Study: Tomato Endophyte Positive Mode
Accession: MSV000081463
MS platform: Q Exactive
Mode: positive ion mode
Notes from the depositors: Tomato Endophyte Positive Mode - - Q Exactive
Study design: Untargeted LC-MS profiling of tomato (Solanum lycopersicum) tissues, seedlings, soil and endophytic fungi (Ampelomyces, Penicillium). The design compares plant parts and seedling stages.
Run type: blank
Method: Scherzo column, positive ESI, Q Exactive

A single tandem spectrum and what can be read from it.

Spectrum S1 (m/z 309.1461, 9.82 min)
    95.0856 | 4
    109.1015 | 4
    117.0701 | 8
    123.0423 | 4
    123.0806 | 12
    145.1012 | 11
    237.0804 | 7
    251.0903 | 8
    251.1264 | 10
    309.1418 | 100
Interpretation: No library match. No confident formula. By mass alone: 145.1012 C11H13+, 123.0806 C8H11O+, 117.0701 C9H9+, 109.1015 C8H13+, 95.0856 C7H11+.
